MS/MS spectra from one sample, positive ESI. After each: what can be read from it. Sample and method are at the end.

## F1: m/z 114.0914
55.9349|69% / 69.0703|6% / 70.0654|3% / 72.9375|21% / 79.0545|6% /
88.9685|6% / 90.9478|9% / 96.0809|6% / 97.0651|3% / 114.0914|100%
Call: The ion is C6H12NO+. Retention 62 s.

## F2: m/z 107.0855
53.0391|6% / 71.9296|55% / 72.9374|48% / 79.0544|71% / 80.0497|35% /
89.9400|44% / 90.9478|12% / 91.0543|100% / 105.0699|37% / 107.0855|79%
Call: The ion is C8H11+. Retention 51 s.

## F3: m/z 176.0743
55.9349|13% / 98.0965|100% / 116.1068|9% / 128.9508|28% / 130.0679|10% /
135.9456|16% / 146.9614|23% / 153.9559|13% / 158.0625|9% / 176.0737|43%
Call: Losses from the precursor: CH2O2 to 130.0679. Low-mass fragments fit 116.1068 C6H14NO+, 98.0965 C6H12N+. Formula candidates: C7H14NO2S+ 0.43. Retention 79 s.

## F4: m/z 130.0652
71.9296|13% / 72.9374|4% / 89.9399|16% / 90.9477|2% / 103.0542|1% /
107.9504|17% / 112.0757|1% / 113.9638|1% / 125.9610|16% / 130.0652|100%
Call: Ion formula probably C9H8N+. Retention 52 s.

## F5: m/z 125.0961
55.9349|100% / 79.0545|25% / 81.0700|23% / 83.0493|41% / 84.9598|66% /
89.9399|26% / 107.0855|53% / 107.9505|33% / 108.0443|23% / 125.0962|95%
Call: Ion C8H13O+, likely [M+H]+ of C8H12O; structure open. Retention 51 s.

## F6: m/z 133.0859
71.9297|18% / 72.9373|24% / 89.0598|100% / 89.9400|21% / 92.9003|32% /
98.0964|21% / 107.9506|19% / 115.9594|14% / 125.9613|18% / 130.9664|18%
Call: The ion is C6H13O3+. Possibly formed in the source. Much of the strong signal is not assigned to this ion. Retention 53 s.

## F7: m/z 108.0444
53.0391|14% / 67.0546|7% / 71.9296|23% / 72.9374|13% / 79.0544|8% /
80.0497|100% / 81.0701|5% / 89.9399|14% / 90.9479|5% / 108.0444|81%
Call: Ion formula probably C6H6NO+. This spectrum alone may not be enough to confirm it. Retention 66 s.
Peak assignments: 53.0391 C4H5+; 80.0497 C5H6N+; 108.0444 precursor

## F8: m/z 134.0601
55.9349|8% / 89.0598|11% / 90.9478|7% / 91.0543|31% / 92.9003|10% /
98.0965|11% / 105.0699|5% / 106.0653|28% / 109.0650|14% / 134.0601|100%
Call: Ion C8H8NO+, likely [M+H]+ of C8H7NO; structure open. Retention 59 s.

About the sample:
Organism or sample type: Pseudomonas psychrophila
Acquired on: Q Exactive
Preparation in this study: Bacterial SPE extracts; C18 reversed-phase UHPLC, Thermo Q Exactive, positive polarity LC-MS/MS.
Run details: method: C18 RP, positive, Q Exactive; dose: 3 mM; treatment: 3 mM iron added
Data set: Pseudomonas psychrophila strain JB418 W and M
